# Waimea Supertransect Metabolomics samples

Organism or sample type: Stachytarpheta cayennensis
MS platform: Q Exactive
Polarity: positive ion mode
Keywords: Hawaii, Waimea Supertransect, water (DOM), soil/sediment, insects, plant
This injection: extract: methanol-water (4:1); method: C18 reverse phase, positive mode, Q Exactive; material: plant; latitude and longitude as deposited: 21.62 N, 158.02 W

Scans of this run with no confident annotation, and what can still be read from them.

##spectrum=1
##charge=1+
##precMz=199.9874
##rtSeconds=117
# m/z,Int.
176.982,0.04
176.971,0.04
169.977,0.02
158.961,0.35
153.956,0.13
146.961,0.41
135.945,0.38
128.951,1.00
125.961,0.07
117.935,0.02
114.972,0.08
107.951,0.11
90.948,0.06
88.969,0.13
Reads as inorganic or metal-containing ion.

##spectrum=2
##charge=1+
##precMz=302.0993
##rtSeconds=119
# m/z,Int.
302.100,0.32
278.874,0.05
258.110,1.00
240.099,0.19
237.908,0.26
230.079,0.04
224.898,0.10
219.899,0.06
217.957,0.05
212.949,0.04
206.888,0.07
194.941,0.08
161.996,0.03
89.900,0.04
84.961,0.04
Likely formula C14H17NO5 ([M+Na]+, ion C14H17NNaO5+).
Peak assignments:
  258.110 C13H17NNaO3+ (loss of CO2)
  302.100 C14H17NNaO5+ (precursor)

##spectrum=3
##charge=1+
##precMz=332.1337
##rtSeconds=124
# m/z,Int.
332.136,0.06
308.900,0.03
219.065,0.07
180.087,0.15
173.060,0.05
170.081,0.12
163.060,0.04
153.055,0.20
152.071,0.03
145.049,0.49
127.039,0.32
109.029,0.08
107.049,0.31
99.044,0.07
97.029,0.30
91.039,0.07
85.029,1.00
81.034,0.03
Tentatively O=C(O)Cc1ccc(OC2OC(CO)C(O)C(O)C2O)cc1 or a related isomer (C14H18O8, [M+NH4]+). Likely class: Organooxygen compounds.
Peak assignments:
  85.029 C4H5O2+
  91.039 C3H7O3+
  97.029 C5H5O2+
  99.044 C5H7O2+
  107.049 C7H7O+
  109.029 C6H5O2+
  127.039 C6H7O3+
  145.049 C6H9O4+
  153.055 C8H9O3+
  170.081 C8H12NO3+
  173.060 C11H9O2+
  180.087 C6H14NO5+
  219.065 C12H11O4+
  332.136 C14H22NO8+ (precursor)
Chance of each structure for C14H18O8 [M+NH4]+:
  O=C(O)Cc1ccc(OC2OC(CO)C(O)C(O)C2O)cc1 0.25
  O=C(Cc1ccc(O)cc1)OC1OC(CO)C(O)C(O)C1O (in silico) 0.05
  2-Hydroxyphenylacetic acid O-b-glucoside, O=C(O)Cc1ccccc1OC1OC(CO)C(O)C(O)C1O 0.04
  Mandelic acid O-Glucopyranoside, O=C(O)C(OC1OC(CO)C(O)C(O)C1O)c1ccccc1 0.04
  not listed 0.62

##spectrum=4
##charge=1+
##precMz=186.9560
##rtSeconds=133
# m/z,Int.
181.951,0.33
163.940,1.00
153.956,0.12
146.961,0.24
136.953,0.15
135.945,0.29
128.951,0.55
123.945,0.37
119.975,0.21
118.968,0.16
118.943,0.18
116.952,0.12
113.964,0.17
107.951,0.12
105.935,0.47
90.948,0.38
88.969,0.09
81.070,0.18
Reads as inorganic or metal-containing ion.

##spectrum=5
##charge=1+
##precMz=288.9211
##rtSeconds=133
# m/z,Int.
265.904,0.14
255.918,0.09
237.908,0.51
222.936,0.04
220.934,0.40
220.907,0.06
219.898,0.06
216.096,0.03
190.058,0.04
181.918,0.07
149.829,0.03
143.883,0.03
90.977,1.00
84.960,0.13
Reads as inorganic or metal-containing ion.

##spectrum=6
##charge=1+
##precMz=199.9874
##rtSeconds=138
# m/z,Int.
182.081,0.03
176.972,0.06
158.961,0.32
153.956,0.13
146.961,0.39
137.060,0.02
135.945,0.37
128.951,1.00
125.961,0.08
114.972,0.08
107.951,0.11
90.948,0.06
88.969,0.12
Reads as inorganic or metal-containing ion.

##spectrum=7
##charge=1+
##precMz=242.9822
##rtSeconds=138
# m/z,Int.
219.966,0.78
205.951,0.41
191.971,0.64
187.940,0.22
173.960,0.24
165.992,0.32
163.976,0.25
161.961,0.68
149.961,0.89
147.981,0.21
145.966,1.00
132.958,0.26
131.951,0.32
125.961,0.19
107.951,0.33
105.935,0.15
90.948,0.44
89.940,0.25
Reads as inorganic or metal-containing ion.

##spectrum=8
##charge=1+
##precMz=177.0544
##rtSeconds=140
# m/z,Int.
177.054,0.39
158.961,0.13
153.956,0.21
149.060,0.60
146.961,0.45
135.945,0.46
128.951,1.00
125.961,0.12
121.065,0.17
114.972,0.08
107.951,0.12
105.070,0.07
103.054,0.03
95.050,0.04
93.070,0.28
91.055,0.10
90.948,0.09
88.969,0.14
Best ion formula, uncertain: C10H9O3+. Possibly formed in the source. Much of the strong signal is not assigned to this ion.

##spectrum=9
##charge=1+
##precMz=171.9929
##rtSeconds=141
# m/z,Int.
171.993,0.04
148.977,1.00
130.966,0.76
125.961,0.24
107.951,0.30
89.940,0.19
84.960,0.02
Reads as inorganic or metal-containing ion.

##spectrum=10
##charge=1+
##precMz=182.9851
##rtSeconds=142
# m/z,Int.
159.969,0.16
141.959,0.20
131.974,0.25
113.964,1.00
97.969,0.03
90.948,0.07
Reads as inorganic or metal-containing ion.

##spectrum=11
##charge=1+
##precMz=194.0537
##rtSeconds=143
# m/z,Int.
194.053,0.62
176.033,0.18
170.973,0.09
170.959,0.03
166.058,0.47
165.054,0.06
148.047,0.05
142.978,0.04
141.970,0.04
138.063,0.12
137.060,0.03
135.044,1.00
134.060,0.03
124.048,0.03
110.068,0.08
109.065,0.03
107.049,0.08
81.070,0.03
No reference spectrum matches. No formula scored well. Losses from the precursor: CO to 166.058.

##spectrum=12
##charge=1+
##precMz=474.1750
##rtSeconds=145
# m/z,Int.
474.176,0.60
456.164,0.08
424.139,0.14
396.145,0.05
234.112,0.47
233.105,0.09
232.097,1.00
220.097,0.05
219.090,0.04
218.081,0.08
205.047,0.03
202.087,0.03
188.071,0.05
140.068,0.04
Best ion formula, uncertain: C24H28NO9+.
Peak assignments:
  188.071 C11H10NO2+
  218.081 C12H12NO3+
  220.097 C12H14NO3+
  232.097 C13H14NO3+
  234.112 C13H16NO3+
  396.145 C22H22NO6+ (loss of C2H6O3)
  424.139 C23H22NO7+ (loss of CH6O2)
  474.176 C24H28NO9+ (precursor)

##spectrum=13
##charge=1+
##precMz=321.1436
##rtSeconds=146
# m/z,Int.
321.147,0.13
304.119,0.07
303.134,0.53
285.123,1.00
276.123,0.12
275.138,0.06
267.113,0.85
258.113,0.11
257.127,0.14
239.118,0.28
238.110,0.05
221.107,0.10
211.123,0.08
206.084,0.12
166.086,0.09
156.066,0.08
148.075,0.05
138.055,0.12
Tentatively Cc1ncc(CO)c(Cc2nc(C)c(O)c(CO)c2CO)c1O or a related isomer (C16H20N2O5, [M+H]+). Likely class: Pyridines and derivatives.
Peak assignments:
  138.055 C7H8NO2+
  148.075 C9H10NO+
  156.066 C7H10NO3+
  166.086 C9H12NO2+
  206.084 C14H10N2+•
  211.123 C14H15N2+
  221.107 C15H13N2+
  239.118 C15H15N2O+ (loss of CH6O4)
  257.127 C12H19NO5+•
  258.113 C15H16NO3+ (loss of CH5NO2)
  267.113 C16H15N2O2+ (loss of 3 H2O)
  276.123 C15H18NO4+ (loss of CH3NO)
  285.123 C16H17N2O3+ (loss of 2 H2O)
  303.134 C16H19N2O4+ (loss of H2O)
  304.119 C16H18NO5+ (loss of NH3)
  321.147 C16H21N2O5+ (precursor)
Chance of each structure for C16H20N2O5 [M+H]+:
  Cc1ncc(CO)c(Cc2nc(C)c(O)c(CO)c2CO)c1O 0.32
  Cc1ncc(CO)c(CO)c1Oc1c(C)ncc(CO)c1CO 0.05
  Cc1ncc(Cc2nc(C)c(O)c(CO)c2CO)c(CO)c1O 0.04
  not listed 0.59

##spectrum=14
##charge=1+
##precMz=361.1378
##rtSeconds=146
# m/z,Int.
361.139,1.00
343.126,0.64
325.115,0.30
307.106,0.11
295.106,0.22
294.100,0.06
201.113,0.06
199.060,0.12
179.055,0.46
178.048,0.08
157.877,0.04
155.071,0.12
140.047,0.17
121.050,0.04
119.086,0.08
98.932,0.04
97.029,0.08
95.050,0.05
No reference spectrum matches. No formula scored well. Losses from the precursor: 3 H2O to 307.106. Small ions: 155.071 C8H11O3+, 121.050 C4H9O4+, 119.086 C9H11+, 97.029 C5H5O2+.

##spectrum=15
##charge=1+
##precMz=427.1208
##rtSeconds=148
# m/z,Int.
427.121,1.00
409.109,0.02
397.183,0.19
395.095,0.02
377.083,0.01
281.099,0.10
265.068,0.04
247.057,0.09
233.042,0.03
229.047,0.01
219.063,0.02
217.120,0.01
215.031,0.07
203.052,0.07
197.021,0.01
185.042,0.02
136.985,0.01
The ion is C17H24NaO11+. Likely class: Prenol lipids.
Peak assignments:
  136.985 C4H2NaO4+
  185.042 C6H10NaO5+
  203.052 C6H12NaO6+
  215.031 C10H8NaO4+
  219.063 C10H12NaO4+
  229.047 C11H10NaO4+
  233.042 C10H10NaO5+
  247.057 C11H12NaO5+
  265.068 C11H14NaO6+
  281.099 C12H18NaO6+
  395.095 C16H20NaO10+ (loss of CH4O)
  427.121 C17H24NaO11+ (precursor)

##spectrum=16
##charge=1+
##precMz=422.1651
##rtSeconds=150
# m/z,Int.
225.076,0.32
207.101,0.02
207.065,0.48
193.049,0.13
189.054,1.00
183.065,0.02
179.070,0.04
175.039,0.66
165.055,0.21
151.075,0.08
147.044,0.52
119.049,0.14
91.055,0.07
Tentatively gardenoside, COC(=O)C1=COC(OC2OC(CO)C(O)C(O)C2O)C2C1C=CC2(O)CO or a related isomer (C17H24O11, [M+NH4]+). Likely class: Prenol lipids.
Peak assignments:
  91.055 C7H7+
  119.049 C8H7O+
  147.044 C9H7O2+
  151.075 C9H11O2+
  165.055 C9H9O3+
  175.039 C10H7O3+
  179.070 C10H11O3+
  189.054 C11H9O3+
  193.049 C10H9O4+
  207.065 C11H11O4+
  225.076 C11H13O5+
Chance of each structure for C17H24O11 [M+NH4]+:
  Feretoside, COC(=O)C1=COC(OC2OC(CO)C(O)C(O)C2O)C2C(CO)=CC(O)C12 0.30
  gardenoside, COC(=O)C1=COC(OC2OC(CO)C(O)C(O)C2O)C2C1C=CC2(O)CO 0.30
  Theviridoside, COC(=O)C1=COC(OC2OC(CO)C(O)C(O)C2O)C2C(CO)=CCC12O 0.12
  not listed 0.28

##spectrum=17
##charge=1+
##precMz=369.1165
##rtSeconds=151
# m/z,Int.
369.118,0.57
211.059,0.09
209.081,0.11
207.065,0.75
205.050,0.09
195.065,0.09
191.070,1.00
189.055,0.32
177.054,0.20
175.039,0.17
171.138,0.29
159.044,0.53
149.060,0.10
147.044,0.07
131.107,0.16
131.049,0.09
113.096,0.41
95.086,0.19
Best ion formula, uncertain: C17H21O9+. A better scan would help confirm this.
Peak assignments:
  95.086 C7H11+
  113.096 C7H13O+
  131.049 C9H7O+
  131.107 C7H15O2+
  147.044 C9H7O2+
  149.060 C9H9O2+
  159.044 C10H7O2+
  175.039 C10H7O3+
  177.054 C10H9O3+
  189.055 C11H9O3+
  191.070 C11H11O3+
  195.065 C10H11O4+
  205.050 C11H9O4+
  207.065 C11H11O4+
  209.081 C11H13O4+
  369.118 C17H21O9+ (precursor)

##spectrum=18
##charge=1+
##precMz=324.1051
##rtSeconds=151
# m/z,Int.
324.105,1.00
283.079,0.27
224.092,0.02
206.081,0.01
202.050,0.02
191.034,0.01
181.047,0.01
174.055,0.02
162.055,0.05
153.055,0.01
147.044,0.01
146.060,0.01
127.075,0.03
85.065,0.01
Best ion formula, uncertain: C13H19NNaO7+. This ion alone may not settle the call.
Peak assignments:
  127.075 C7H11O2+
  162.055 C9H8NO2+
  174.055 C10H8NO2+
  191.034 C10H7O4+
  202.050 C11H8NO3+
  206.081 C11H12NO3+
  224.092 C11H14NO4+
  283.079 C11H16NaO7+ (loss of C2H3N)
  324.105 C13H19NNaO7+ (precursor)

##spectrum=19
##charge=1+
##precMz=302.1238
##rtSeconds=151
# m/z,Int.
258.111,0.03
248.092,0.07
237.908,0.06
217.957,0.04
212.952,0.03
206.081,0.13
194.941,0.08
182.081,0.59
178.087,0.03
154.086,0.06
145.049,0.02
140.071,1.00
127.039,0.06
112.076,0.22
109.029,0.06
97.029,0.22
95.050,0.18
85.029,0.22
Likely formula C13H19NO7 ([M+H]+, ion C13H20NO7+).
Peak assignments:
  85.029 C4H5O2+
  95.050 C6H7O+
  97.029 C5H5O2+
  109.029 C6H5O2+
  112.076 C6H10NO+
  127.039 C6H7O3+
  140.071 C7H10NO2+
  154.086 C8H12NO2+
  182.081 C9H12NO3+
  206.081 C11H12NO3+ (loss of C2H8O4)
  248.092 C13H14NO4+ (loss of 3 H2O)
Chance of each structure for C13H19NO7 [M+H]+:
  CCC1=C(C)C(=O)N(C2OC(CO)C(O)C(O)C2O)C1=O 0.39
  not listed 0.61

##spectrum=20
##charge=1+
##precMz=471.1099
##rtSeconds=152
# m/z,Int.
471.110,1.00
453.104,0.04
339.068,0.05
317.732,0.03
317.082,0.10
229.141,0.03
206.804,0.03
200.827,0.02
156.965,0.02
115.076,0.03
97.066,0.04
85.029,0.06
Best ion formula, uncertain: C18H24NaO13+. A better scan would help confirm this.

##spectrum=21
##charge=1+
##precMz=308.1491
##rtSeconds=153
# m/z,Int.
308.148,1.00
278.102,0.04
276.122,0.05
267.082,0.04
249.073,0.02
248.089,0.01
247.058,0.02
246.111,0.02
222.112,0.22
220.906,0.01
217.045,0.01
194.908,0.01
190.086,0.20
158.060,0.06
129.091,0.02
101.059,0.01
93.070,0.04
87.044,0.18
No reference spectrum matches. Tentative formulas, best first: C16H22NO5+, score 0.78. If C16H22NO5+: assigned ions: 278.102 C14H16NO5+, 222.112 C12H16NO3+, 190.086 C11H12NO2+, 158.060 C10H8NO+, 129.091 C7H13O2+, 101.059 C5H9O2+, 93.070 C7H9+, 87.044 C4H7O2+.

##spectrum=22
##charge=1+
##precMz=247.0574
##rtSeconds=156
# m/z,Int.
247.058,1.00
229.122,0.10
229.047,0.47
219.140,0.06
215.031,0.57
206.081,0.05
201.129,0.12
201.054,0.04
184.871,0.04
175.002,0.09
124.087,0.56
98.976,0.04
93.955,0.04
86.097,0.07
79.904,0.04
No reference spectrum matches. No formula scored well. Losses from the precursor: H2O to 229.047, CH4O to 215.031. Small ions: 124.087 C6H10N3+.

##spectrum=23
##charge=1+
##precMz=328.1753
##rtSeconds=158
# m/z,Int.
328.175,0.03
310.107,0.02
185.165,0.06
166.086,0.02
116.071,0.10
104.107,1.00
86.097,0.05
Best ion formula, uncertain: C16H26NO6+. This ion alone may not settle the call.
Peak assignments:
  86.097 C5H12N+
  104.107 C5H14NO+
  116.071 C5H10NO2+
  328.175 C16H26NO6+ (precursor)

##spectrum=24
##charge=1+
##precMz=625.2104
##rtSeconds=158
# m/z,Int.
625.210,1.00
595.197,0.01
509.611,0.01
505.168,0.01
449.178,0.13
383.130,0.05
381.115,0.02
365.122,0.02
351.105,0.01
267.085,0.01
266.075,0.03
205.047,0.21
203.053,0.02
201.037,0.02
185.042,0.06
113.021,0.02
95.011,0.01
Likely formula C27H38O15 ([M+Na]+, ion C27H38NaO15+).
Peak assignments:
  95.011 C3H4NaO2+
  113.021 C3H6NaO3+
  185.042 C6H10NaO5+
  201.037 C6H10NaO6+
  203.053 C6H12NaO6+
  205.047 C9H10NaO4+
  267.085 C11H16NaO6+
  351.105 C15H20NaO8+
  365.122 C16H22NaO8+
  381.115 C16H22NaO9+
  449.178 C21H30NaO9+
  505.168 C23H30NaO11+
  625.210 C27H38NaO15+ (precursor)

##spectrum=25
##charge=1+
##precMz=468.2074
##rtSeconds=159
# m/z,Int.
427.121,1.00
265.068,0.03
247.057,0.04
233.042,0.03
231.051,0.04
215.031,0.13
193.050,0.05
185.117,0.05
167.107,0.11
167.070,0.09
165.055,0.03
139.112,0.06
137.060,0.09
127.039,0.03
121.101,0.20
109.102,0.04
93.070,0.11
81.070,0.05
Best ion formula, uncertain: C19H34NO12+. A better scan would help confirm this. Much of the strong signal is not assigned to this ion.
